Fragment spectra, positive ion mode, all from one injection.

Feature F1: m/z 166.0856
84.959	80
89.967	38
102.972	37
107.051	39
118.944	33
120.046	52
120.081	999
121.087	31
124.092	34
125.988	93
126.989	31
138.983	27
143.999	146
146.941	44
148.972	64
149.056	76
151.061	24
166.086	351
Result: C9H12NO2+; most likely C9H11NO2 as [M+H]+. No structure assigned. This scan alone may not settle the call. Estimated probability 0.83. RT = 63 s.
Peak assignments: 120.081: C8H10N+ loss of CH2O2; 166.086: C9H12NO2+ (precursor)
Possible structures (probability): Phenylalanine, NC(Cc1ccccc1)C(=O)O as [M+H]+ (0.11); Cinnamic acid, O=C(O)C=Cc1ccccc1 as [M+NH4]+ (0.04); none of these (0.85)

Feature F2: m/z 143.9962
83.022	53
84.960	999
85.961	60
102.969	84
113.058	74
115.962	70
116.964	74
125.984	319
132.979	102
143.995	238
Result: Reads as inorganic or metal-containing ion. Estimated probability 0.80. RT = 60 s

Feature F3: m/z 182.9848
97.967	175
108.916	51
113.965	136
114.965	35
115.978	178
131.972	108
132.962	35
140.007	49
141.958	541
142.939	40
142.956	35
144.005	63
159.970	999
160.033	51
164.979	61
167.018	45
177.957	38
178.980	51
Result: Reads as inorganic or metal-containing ion. Estimated probability 0.80. RT = 44 s

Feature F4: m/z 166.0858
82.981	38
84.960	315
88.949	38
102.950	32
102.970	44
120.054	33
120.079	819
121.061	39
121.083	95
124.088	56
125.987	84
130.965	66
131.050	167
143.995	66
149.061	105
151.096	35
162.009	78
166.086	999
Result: Composition C9H12NO2+; not identified further. This scan alone may not settle the call. RT = 67 s

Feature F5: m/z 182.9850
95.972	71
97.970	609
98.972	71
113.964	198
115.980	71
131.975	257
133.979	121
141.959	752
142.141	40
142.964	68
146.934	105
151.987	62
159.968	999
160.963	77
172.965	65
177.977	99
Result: Reads as inorganic or metal-containing ion. Estimated probability 0.80. RT = 54 s

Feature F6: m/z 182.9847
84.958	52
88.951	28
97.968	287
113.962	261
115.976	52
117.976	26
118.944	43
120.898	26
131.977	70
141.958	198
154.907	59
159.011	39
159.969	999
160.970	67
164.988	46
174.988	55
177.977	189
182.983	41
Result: Reads as inorganic or metal-containing ion. Estimated probability 0.80. RT = 73 s

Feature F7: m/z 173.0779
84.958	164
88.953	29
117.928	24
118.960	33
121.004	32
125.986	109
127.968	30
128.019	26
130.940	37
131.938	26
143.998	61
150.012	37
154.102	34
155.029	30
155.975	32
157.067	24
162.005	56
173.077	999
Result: Reads as inorganic or metal-containing ion. This scan alone may not settle the call. Estimated probability 0.70. RT = 56 s

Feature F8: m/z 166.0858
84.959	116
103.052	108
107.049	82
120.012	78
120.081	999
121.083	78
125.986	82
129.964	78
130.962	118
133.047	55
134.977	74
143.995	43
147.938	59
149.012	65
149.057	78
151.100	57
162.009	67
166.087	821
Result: Composition C9H12NO2+; not identified further. Estimated probability 1.00. RT = 73 s.
Peak assignments: 107.049: C7H7O+ loss of C2H5NO; 120.081: C8H10N+ loss of CH2O2; 166.087: C9H12NO2+ (precursor)
Possible structures (probability): Cinnamic acid, O=C(O)C=Cc1ccccc1 as [M+NH4]+ (0.23); Phenylalanine, NC(Cc1ccccc1)C(=O)O as [M+H]+ (0.05); none of these (0.72)

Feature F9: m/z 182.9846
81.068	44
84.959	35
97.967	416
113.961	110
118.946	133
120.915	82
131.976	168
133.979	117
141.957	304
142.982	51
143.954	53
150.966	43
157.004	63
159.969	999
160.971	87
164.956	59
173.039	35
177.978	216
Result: Reads as inorganic or metal-containing ion. Estimated probability 0.80. RT = 46 s

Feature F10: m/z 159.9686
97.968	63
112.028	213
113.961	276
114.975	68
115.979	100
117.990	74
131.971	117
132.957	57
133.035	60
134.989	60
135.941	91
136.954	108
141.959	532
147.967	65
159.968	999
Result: Precursor loses H2O to 141.959, HCN to 132.957, CO2 to 115.979. RT = 67 s

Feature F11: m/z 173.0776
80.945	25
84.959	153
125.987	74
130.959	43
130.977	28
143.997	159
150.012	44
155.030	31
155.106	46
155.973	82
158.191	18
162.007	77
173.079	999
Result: Reads as inorganic or metal-containing ion. This scan alone may not settle the call. Estimated probability 0.68. RT = 49 s

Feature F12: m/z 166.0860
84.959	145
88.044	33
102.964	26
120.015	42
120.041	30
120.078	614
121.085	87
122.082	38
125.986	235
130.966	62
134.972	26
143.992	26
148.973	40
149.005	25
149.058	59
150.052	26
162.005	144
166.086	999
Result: Composition C9H12NO2+; not identified further. This scan alone may not settle the call. RT = 65 s

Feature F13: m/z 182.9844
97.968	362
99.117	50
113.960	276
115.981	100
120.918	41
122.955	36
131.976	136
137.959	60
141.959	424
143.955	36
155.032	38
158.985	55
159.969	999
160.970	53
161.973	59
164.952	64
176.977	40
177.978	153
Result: Reads as inorganic or metal-containing ion. Estimated probability 0.80. RT = 55 s

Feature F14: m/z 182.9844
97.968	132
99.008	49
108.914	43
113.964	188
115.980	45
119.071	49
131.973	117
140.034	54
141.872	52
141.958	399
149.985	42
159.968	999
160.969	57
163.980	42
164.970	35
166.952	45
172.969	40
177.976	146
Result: Reads as inorganic or metal-containing ion. Estimated probability 0.80. RT = 42 s

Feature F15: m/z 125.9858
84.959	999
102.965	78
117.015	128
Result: Reads as calcium adduct ion (CaC3H4NO2+). This scan alone may not settle the call. Estimated probability 0.70. RT = 48 s

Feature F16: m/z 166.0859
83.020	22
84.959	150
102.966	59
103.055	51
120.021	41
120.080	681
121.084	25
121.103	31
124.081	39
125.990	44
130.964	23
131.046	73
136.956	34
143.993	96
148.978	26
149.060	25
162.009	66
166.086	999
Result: [M+H]+ of C9H11NO2, probably Phenylalanine, NC(Cc1ccccc1)C(=O)O. This scan alone may not settle the call. Estimated probability 0.89. RT = 66 s.
Peak assignments: 103.055: C8H7+ loss of CH5NO2; 120.080: C8H10N+ phenylalanine immonium; 166.086: C9H12NO2+ (precursor)
Possible structures for C9H11NO2 [M+H]+ (probability): Phenylalanine, NC(Cc1ccccc1)C(=O)O (0.89); none of these (0.11)

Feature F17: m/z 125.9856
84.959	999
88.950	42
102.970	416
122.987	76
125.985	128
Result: Reads as calcium adduct ion (CaC3H4NO2+). This scan alone may not settle the call. Estimated probability 0.83. RT = 60 s

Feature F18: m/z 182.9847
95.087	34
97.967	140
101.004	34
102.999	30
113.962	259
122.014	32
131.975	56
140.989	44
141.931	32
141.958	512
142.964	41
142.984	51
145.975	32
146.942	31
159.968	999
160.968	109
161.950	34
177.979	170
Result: Reads as inorganic or metal-containing ion. Estimated probability 0.80. RT = 42 s

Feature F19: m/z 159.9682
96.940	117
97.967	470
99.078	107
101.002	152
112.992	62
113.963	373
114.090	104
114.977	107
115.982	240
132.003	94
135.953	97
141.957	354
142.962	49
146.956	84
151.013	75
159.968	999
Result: Reads as inorganic or metal-containing ion. This scan alone may not settle the call. Estimated probability 0.75. RT = 74 s

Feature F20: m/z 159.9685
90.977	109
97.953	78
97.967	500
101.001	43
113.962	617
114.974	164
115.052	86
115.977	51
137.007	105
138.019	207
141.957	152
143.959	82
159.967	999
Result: Precursor loses H2O to 141.957, CH2O2 to 113.962. RT = 49 s

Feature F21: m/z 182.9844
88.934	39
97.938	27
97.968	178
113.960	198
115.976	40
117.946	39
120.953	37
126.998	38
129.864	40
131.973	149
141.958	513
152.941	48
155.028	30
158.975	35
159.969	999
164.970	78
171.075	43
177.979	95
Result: Reads as inorganic or metal-containing ion. Estimated probability 0.80. RT = 44 s

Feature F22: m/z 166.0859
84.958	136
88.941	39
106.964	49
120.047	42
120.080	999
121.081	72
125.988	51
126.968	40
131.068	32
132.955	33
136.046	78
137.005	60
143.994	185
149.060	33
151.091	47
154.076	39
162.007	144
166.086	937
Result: C9H12NO2+; most likely C9H11NO2 as [M+H]+. No structure assigned. Estimated probability 0.90. RT = 64 s.
Peak assignments: 120.080: C8H10N+ loss of CH2O2; 166.086: C9H12NO2+ (precursor)
Possible structures for C9H11NO2 [M+H]+ (probability): Phenylalanine, NC(Cc1ccccc1)C(=O)O (0.34); none of these (0.66)

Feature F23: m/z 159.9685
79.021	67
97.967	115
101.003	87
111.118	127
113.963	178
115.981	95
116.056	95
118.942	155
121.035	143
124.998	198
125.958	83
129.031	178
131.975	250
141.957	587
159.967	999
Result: Precursor loses H2O to 141.957, CH2O2 to 113.963. RT = 50 s

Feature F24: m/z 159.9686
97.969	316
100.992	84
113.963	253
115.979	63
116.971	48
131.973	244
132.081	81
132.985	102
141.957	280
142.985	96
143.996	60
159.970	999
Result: Reads as inorganic or metal-containing ion. Estimated probability 0.80. RT = 46 s

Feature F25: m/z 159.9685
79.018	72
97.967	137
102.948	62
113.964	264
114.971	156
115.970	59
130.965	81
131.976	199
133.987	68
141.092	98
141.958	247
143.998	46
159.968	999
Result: Ion formula probably C4H2NO4S+. This scan alone may not settle the call. RT = 69 s

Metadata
Organism: Mus musculus
Instrument: maXis
Study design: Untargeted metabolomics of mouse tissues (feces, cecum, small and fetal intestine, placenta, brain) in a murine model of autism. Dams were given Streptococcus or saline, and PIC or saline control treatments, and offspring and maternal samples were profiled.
Title: CalTech murine model autism study
